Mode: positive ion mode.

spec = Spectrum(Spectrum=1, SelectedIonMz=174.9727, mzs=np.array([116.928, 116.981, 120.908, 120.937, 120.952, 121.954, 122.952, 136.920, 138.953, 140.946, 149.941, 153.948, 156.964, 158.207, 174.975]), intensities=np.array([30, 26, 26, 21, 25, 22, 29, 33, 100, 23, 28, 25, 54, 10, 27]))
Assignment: Best ion formula, uncertain: C2H7O5S2+. Some main peaks are unassigned, so the spectrum may be mixed. It comes off at 1.1 min.

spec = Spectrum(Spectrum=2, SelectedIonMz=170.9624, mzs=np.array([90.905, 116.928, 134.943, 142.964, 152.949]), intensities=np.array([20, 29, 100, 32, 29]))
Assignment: Reads as inorganic or metal-containing ion. This scan alone may not settle the call. Estimated probability 0.68. It comes off at 2.1 min.

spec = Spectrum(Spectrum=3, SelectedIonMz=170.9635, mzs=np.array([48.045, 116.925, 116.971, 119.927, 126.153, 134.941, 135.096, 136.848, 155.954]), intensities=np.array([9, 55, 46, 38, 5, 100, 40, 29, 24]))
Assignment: Reads as inorganic or metal-containing ion. This scan alone may not settle the call. Estimated probability 0.78. It comes off at 2.2 min.

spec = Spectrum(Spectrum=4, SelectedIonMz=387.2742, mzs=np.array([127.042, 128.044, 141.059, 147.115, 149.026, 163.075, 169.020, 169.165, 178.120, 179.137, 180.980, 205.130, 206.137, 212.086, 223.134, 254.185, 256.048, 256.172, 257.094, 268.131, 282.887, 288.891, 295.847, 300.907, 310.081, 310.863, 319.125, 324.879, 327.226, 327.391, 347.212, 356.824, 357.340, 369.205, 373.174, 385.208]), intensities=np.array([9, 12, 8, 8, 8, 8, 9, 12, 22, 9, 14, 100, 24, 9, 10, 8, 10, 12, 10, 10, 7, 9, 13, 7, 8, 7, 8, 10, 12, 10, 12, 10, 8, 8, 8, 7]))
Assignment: Best ion formula, uncertain: C20H36N4NaO2+. This scan alone may not settle the call. Estimated probability 0.89. It comes off at 3.9 min.
Fragment ions: m/z 163.075 C10H11O2+; m/z 178.120 C9H17NNaO+; m/z 205.130 C10H18N2NaO+; m/z 256.172 C17H22NO+

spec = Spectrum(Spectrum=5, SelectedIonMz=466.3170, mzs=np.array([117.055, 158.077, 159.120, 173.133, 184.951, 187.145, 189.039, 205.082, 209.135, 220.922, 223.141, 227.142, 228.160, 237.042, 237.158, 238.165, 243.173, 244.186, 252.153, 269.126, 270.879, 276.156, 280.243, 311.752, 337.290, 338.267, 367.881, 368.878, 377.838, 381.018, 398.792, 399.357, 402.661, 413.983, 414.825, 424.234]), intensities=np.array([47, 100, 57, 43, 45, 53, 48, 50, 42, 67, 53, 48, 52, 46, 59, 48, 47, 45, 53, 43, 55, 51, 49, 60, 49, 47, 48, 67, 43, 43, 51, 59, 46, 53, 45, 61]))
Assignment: Best ion formula, uncertain: C26H44NO6+. This scan alone may not settle the call. Some main peaks are unassigned, so the spectrum may be mixed. It comes off at 4.3 min.

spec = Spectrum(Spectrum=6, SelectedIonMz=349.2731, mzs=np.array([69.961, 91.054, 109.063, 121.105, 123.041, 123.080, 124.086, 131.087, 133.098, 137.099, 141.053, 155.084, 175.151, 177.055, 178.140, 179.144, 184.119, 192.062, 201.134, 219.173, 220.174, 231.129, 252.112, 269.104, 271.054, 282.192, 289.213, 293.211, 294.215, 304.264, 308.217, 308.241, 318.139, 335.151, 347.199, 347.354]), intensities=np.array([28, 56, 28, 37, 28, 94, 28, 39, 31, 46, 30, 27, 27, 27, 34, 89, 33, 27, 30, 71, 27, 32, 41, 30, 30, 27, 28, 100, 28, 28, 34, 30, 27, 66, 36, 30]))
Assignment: Best ion formula, uncertain: C22H37O3+. Some main peaks are unassigned, so the spectrum may be mixed. It comes off at 8.1 min.

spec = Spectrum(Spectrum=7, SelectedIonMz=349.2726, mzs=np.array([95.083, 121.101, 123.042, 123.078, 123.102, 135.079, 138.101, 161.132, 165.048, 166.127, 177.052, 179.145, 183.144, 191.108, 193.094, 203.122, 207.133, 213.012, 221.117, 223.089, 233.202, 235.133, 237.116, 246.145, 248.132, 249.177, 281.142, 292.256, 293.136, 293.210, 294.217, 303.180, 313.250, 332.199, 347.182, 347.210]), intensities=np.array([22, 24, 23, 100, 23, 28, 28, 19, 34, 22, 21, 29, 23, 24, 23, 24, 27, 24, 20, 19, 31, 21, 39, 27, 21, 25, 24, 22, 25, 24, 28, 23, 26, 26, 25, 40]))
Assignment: Best ion formula, uncertain: C22H37O3+. This scan alone may not settle the call. Some main peaks are unassigned, so the spectrum may be mixed. It comes off at 11.7 min.

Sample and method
Organisms in the study include: Acropora, Porites
Instrument: maXis
Run details: setting: Millennium island; method: maXis qTOF positive mode; extract: 70% methanol; transect sample: B; material: coral or algae tissue disc
Title: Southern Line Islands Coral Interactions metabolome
